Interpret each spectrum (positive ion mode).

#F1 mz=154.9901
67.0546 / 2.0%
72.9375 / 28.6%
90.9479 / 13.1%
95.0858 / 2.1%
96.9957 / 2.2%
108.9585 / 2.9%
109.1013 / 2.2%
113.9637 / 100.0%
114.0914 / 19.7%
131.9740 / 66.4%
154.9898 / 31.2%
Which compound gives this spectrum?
Reads as inorganic or metal-containing ion. Eluted at 20.1 min.

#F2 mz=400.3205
57.0703 / 7.7% <C4H9+>
68.0595 / 7.4%
69.0703 / 8.6% <C5H9+>
71.0858 / 6.3% <C5H11+>
81.0700 / 7.7% <C6H9+>
83.0859 / 9.3% <C6H11+>
94.0654 / 23.9% <C6H8N+>
95.0857 / 9.5% <C7H11+>
97.1011 / 4.8% <C7H13+>
107.0856 / 6.4% <C8H11+>
109.1012 / 6.2% <C8H13+>
111.0441 / 68.0% <C6H7O2+>
121.1011 / 6.0% <C9H13+>
123.1169 / 5.3% <C9H15+>
135.1166 / 4.5% <C10H15+>
153.0903 / 6.2% <C9H13O2+>
163.1112 / 5.5% <C11H15O+>
167.1063 / 15.3% <C10H15O2+>
177.1272 / 4.6% <C12H17O+>
181.1221 / 15.1% <C11H17O2+>
191.1788 / 4.1% <C14H23+>
195.1378 / 11.9% <C12H19O2+>
209.1532 / 9.9% <C13H21O2+>
223.1689 / 12.5% <C14H23O2+>
237.1843 / 12.2% <C15H25O2+>
251.1999 / 11.0% <C16H27O2+>
307.2625 / 9.6% <C20H35O2+ (C6H7N lost)>
400.3201 / 100.0% <C26H42NO2+ (precursor)>
Best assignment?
Ion formula probably C26H42NO2+. Eluted at 20.6 min.

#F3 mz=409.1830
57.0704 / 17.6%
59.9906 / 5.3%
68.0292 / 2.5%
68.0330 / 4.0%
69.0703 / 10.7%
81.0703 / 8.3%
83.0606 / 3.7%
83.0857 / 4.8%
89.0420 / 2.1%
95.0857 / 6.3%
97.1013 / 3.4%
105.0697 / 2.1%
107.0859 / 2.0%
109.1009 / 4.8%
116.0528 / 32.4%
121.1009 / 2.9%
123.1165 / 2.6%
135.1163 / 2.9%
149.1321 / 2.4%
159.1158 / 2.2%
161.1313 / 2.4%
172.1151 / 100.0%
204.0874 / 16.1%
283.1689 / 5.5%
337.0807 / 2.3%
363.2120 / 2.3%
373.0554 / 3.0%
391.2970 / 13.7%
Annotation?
Ion formula probably C16H34KO9+. Another ion of the same compound would help confirm this. Eluted at 20.2 min.

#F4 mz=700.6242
55.0184 / 32.5% <C3H3O+>
57.0704 / 11.1% <C4H9+>
69.0700 / 3.3%
71.0859 / 11.9% <C5H11+>
73.0288 / 8.6% <C3H5O2+>
77.0059 / 2.3%
83.0858 / 4.4% <C6H11+>
85.1014 / 9.3% <C6H13+>
89.0058 / 24.9% <C3H5OS+>
93.0698 / 2.0%
95.0856 / 2.9%
96.9949 / 2.5%
97.1014 / 5.8% <C7H13+>
99.1167 / 2.3%
105.0006 / 29.2% <C3H5O2S+>
107.0159 / 2.3%
109.1012 / 3.0%
111.1167 / 3.4%
115.0211 / 23.8% <C5H7OS+>
123.0108 / 3.7%
143.0158 / 100.0% <C6H7O2S+>
161.0262 / 8.1% <C6H9O3S+>
358.2851 / 3.0%
413.3072 / 53.3%
429.3014 / 2.9%
430.3046 / 4.3%
431.3174 / 6.2% <C24H47O4S+>
683.6009 / 18.9% <C42H83O4S+ (NH3 lost)>
Which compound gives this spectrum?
Ion formula probably C42H86NO4S+. Eluted at 20.1 min.
Structure candidates for C42H82O4S [M+NH4]+, most likely first: octadecyl 3-(3-octadecoxy-3-oxopropyl)sulfanylpropanoate, CCCCCCCCCCCCCCCCCCOC(=O)CCSCCC(=O)OCCCCCCCCCCCCCCCCCC 30%; CC(C)CCCCCCCCCCCCCCCOC(=O)CCSCCC(=O)OCCCCCCCCCCCCCCCC(C)C 12%; CCCCCCCCC(CCCCCCCC)COC(=O)CCSCCC(=O)OCC(CCCCCCCC)CCCCCCCC 6%; something else 52%

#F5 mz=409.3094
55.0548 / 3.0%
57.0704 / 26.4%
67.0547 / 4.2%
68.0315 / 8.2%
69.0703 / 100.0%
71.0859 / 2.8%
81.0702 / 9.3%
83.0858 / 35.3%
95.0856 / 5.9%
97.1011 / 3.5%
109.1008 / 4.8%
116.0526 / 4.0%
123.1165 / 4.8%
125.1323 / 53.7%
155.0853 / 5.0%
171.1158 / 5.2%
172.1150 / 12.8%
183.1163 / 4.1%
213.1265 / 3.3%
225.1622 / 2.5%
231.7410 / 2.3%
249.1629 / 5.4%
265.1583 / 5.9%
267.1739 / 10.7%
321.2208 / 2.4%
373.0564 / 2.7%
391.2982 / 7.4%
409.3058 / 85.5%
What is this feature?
Small ions: 125.1323 C9H17+, 95.0856 C7H11+, 83.0858 C6H11+, 81.0702 C6H9+. Eluted at 20.4 min.

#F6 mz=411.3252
55.0548 / 1.5%
57.0705 / 4.2% <C4H9+>
68.0241 / 4.5%
69.0703 / 19.9% <C5H9+>
81.0699 / 3.6% <C6H9+>
83.0858 / 4.7% <C6H11+>
95.0855 / 2.7% <C7H11+>
107.0854 / 2.0%
109.1011 / 3.0% <C8H13+>
123.1167 / 2.2%
125.1322 / 3.1% <C9H17+>
135.1167 / 2.3% <C10H15+>
137.1320 / 1.9%
149.1316 / 1.2%
171.0799 / 1.5%
173.0956 / 15.7% <C12H13O+>
175.1114 / 12.0% <C12H15O+>
191.1062 / 56.1% <C12H15O2+>
201.1278 / 1.4%
213.1269 / 4.4% <C15H17O+>
215.1424 / 5.3% <C15H19O+>
227.1420 / 1.3%
231.1368 / 1.3%
267.1736 / 2.3% <C19H23O+>
269.1891 / 1.6%
323.2351 / 2.6%
393.3141 / 20.7% <C28H41O+ (H2O lost)>
411.3239 / 100.0% <C28H43O2+ (precursor)>
What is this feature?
Ion formula C28H43O2+; adduct and structure open. Eluted at 20.5 min.
Structure candidates, most likely first: Ergosterol peroxide, CC(C)C(C)C=CC(C)C1CCC2C1(C)CCC1C23C=CC2(CC(O)CCC12C)OO3 as [M+H-H2O]+ 26%; C=C(CCC(C)C1CCC2C3=C(CCC21C)C1(C)CCC(O)CC1=CC3=O)C(C)C as [M+H]+ (in silico) 12%; something else 62%

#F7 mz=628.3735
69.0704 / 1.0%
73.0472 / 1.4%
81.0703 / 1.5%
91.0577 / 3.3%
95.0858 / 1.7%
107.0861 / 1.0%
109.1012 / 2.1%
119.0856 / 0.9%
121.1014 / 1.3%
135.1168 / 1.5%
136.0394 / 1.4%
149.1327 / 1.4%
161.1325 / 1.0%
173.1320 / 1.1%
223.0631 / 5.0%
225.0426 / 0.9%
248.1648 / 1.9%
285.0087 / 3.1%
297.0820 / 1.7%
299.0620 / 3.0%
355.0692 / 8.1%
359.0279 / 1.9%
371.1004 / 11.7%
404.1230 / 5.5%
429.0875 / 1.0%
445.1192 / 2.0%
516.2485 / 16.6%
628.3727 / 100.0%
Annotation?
Reads as siloxane background ion. Eluted at 20.5 min.

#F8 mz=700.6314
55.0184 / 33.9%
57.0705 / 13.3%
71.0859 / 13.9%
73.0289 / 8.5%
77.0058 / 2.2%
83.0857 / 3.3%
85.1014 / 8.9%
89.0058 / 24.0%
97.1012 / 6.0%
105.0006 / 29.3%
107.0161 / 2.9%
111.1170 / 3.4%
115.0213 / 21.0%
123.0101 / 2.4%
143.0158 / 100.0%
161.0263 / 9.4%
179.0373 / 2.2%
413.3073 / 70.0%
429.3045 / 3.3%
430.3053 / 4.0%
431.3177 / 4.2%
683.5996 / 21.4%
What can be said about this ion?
Small ions: 97.1012 C7H13+, 85.1014 C6H13+, 71.0859 C5H11+. Eluted at 20.5 min.

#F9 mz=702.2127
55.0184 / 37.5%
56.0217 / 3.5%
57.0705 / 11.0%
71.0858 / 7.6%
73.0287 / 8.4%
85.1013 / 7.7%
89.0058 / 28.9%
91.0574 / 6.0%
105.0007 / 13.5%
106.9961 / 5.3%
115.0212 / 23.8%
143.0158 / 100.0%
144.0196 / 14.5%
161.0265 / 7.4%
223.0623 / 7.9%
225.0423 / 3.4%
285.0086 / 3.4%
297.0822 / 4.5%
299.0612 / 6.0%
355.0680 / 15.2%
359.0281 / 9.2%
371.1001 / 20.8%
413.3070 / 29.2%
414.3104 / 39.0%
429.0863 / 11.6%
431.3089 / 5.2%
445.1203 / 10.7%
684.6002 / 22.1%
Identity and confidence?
Reads as siloxane background ion. A better scan would help confirm this. Eluted at 20.6 min.

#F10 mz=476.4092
69.0702 / 23.5% <C5H9+>
71.0497 / 12.6% <C4H7O+>
81.0702 / 44.0% <C6H9+>
83.0858 / 9.9% <C6H11+>
89.0600 / 77.4%
93.0700 / 10.8% <C7H9+>
95.0857 / 29.0% <C7H11+>
107.0857 / 26.1% <C8H11+>
109.1012 / 100.0% <C8H13+>
119.0857 / 14.1% <C9H11+>
121.1014 / 16.0% <C9H13+>
123.1168 / 15.4% <C9H15+>
127.1116 / 75.8% <C8H15O+>
133.0859 / 50.3%
135.1167 / 19.4% <C10H15+>
137.1321 / 10.8% <C10H17+>
143.1066 / 35.1% <C8H15O2+>
147.1168 / 10.8% <C11H15+>
149.1320 / 21.3% <C11H17+>
159.1166 / 12.5% <C12H15+>
173.1315 / 15.3% <C13H17+>
175.1479 / 20.5% <C13H19+>
177.1118 / 15.3%
201.1636 / 11.1% <C15H21+>
203.1789 / 11.2% <C15H23+>
423.3612 / 18.8% <C30H47O+ (2 H2O + NH3 lost)>
441.3718 / 28.7% <C30H49O2+ (H2O + NH3 lost)>
459.2789 / 68.4%
Which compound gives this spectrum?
Likely formula C30H50O3 ([M+NH4]+, ion C30H54NO3+). Eluted at 20.1 min.

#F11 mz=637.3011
67.9820 / 4.9%
67.9861 / 2.2%
96.9948 / 1.3%
135.1161 / 2.1% <C10H15+>
365.8816 / 1.3%
473.2318 / 2.9%
531.2418 / 1.7%
549.2843 / 2.4% <C34H37N4O3+ (C3H4O3 lost)>
559.2687 / 51.9% <C35H35N4O3+ (C2H6O3 lost)>
578.2789 / 1.8%
587.2635 / 9.4% <C36H35N4O4+ (CH6O2 lost)>
605.2737 / 2.9% <C36H37N4O5+ (CH4O lost)>
619.2904 / 30.5% <C37H39N4O5+ (H2O lost)>
637.2999 / 100.0% <C37H41N4O6+ (precursor)>
What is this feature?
Likely formula C37H40N4O6 ([M+H]+, ion C37H41N4O6+). Eluted at 20.7 min.

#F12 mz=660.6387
69.0702 / 2.1%
81.0700 / 2.9%
107.0851 / 2.7%
109.1012 / 2.1%
307.2814 / 2.3%
308.2938 / 96.9% <C20H38NO+>
336.3243 / 9.2%
337.2090 / 2.1%
353.3517 / 45.6% <C22H45N2O+>
642.5304 / 2.5%
660.6377 / 100.0% <C42H82N3O2+ (precursor)>
Which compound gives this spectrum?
Likely formula C42H82N3O2 ([M]+, ion C42H82N3O2+). Eluted at 20.7 min.
Structure candidates, most likely first: dimethyl-bis[2-[[(Z)-octadec-9-enoyl]amino]ethyl]azanium, CCCCCCCCC=CCCCCCCCC(=O)NCC[N+](C)(C)CCNC(=O)CCCCCCCC=CCCCCCCCC as [M]+ 24%; CCCCCCCCC=CCCCCCCCC(=O)NCCN(CC)CCNC(=O)CCCCCCCC=CCCCCCCCC as [M+H]+ 5%; something else 71%

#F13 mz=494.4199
69.0702 / 10.4% <C5H9+>
81.0703 / 40.1% <C6H9+>
95.0857 / 26.0% <C7H11+>
107.0854 / 10.1% <C8H11+>
109.1014 / 20.6% <C8H13+>
121.1008 / 11.3% <C9H13+>
123.1167 / 13.6% <C9H15+>
125.0958 / 13.3% <C8H13O+>
127.1118 / 23.3% <C8H15O+>
135.1166 / 12.9% <C10H15+>
137.1320 / 18.7% <C10H17+>
147.1164 / 10.3% <C11H15+>
149.1317 / 11.8% <C11H17+>
155.1062 / 14.4% <C9H15O2+>
163.1115 / 8.8% <C11H15O+>
165.1272 / 33.7% <C11H17O+>
183.1380 / 21.4% <C11H19O2+>
189.1636 / 9.1% <C14H21+>
193.1575 / 8.9%
221.1527 / 14.2% <C14H21O2+>
249.1844 / 20.2% <C16H25O2+>
271.2409 / 15.1% <C20H31+>
283.2627 / 24.7% <C18H35O2+>
373.3076 / 9.8%
423.3601 / 19.2%
441.3722 / 51.1% <C30H49O2+ (2 H2O + NH3 lost)>
459.3824 / 100.0% <C30H51O3+ (H2O + NH3 lost)>
494.4208 / 14.8% <C30H56NO4+ (precursor)>
What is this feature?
Ion formula probably C30H56NO4+. Eluted at 20.5 min.
Structure candidates for C30H52O4 [M+NH4]+, most likely first: Panaxatriol, CC1(C)CCCC(C)(C2CCC3(C)C2C(O)CC2C4(C)CCC(O)C(C)(C)C4C(O)CC23C)O1 36%; CC(C(O)CCC(C)(C)O)C1CCC2(C)C3=C(CCC12C)C1(C)CC(O)C(O)C(C)(C)C1CC3 6%; CC(O)(CCC1OC1(C)C)C1CCC2(C)C1C(O)CC1C3(C)CCC(O)C(C)(C)C3CCC12C 6%; something else 52%

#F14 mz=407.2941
57.0703 / 3.1% <C4H9+>
69.0703 / 14.5% <C5H9+>
81.0703 / 8.7% <C6H9+>
83.0858 / 7.0% <C6H11+>
95.0858 / 8.4% <C7H11+>
107.0855 / 2.7% <C8H11+>
109.1013 / 8.6% <C8H13+>
121.1012 / 4.2% <C9H13+>
123.1170 / 5.3% <C9H15+>
133.1007 / 2.9% <C10H13+>
135.1164 / 4.7% <C10H15+>
137.1324 / 5.0% <C10H17+>
147.1164 / 3.5% <C11H15+>
149.1322 / 3.7% <C11H17+>
159.1167 / 2.4% <C12H15+>
161.1324 / 2.9% <C12H17+>
163.1476 / 2.3% <C12H19+>
173.1323 / 2.4% <C13H17+>
175.1477 / 3.6% <C13H19+>
177.1636 / 3.3% <C13H21+>
187.1478 / 2.7% <C14H19+>
201.1633 / 2.6% <C15H21+>
215.1791 / 2.4% <C16H23+>
229.1950 / 3.1% <C17H25+>
255.1377 / 2.2% <C17H19O2+>
283.1678 / 3.0%
365.2817 / 5.0%
407.2930 / 100.0% <C28H39O2+ (precursor)>
What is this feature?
Ion formula probably C28H39O2+. Eluted at 20.4 min.

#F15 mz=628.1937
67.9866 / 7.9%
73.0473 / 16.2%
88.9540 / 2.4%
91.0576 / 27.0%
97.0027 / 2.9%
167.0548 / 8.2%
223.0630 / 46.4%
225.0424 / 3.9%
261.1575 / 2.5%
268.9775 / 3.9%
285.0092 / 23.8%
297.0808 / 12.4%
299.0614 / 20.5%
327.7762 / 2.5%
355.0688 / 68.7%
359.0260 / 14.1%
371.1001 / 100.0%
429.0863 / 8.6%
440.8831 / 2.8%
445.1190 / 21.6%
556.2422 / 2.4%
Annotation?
Reads as siloxane background ion. Eluted at 20.5 min.

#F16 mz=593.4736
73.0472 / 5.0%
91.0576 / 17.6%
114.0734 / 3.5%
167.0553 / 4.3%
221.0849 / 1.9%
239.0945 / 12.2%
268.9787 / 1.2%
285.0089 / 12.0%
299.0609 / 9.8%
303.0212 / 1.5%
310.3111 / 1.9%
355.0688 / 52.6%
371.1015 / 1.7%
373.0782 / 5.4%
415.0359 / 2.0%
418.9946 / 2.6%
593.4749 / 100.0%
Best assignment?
Reads as siloxane background ion. Eluted at 20.5 min.

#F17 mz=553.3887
57.0704 / 2.7% <C4H9+>
67.8926 / 4.3%
69.0702 / 1.7% <C5H9+>
71.0859 / 4.0% <C5H11+>
81.0702 / 4.2% <C6H9+>
83.0857 / 3.3% <C6H11+>
85.1014 / 2.2% <C6H13+>
89.0599 / 4.7%
95.0857 / 4.6% <C7H11+>
97.1011 / 2.7% <C7H13+>
109.1012 / 4.4% <C8H13+>
121.1010 / 1.5%
123.1167 / 2.6% <C9H15+>
133.0854 / 1.9%
135.1163 / 1.7% <C10H15+>
137.1321 / 1.4%
147.1160 / 1.4%
239.2366 / 3.5% <C16H31O+>
243.2094 / 1.5%
261.2206 / 2.6% <C18H29O+>
263.1978 / 3.1%
279.2316 / 11.1% <C18H31O2+>
297.2415 / 19.0% <C18H33O3+>
313.1798 / 41.7% <C20H25O3+>
517.4571 / 2.8%
535.4689 / 3.8%
536.4583 / 3.4%
553.3884 / 100.0% <C35H53O5+ (precursor)>
What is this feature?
Ion formula probably C35H53O5+. A better scan would help confirm this. Eluted at 20.3 min.

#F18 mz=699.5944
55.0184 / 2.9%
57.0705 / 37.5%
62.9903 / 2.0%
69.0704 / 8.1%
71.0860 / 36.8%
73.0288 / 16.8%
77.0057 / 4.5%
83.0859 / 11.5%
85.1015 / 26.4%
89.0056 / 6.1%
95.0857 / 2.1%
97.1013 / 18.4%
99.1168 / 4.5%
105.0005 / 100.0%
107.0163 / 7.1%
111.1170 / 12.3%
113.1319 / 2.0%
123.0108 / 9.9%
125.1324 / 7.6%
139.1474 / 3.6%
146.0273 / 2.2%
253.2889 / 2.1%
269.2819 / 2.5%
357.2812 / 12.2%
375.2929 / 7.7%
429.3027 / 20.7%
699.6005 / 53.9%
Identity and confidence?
Small ions: 125.1324 C9H17+, 111.1170 C8H15+, 97.1013 C7H13+, 85.1015 C6H13+, 83.0859 C6H11+, 73.0288 C3H5O2+. Eluted at 20.3 min.

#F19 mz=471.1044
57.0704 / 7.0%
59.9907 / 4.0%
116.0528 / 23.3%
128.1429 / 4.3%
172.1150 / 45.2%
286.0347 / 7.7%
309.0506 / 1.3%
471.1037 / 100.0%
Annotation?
Probably not a sample metabolite as such: aluminium adduct ion, AlC17H25O12Na+. Eluted at 20.2 min.

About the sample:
Species: Solanum caavurana
Acquired on: Q Exactive Plus
Preparation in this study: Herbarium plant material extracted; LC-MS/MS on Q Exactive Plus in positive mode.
Method: positive mode, Q Exactive Plus
Material: herbarium plant specimen
Study: RFA Herbarium Solanum samples 2018
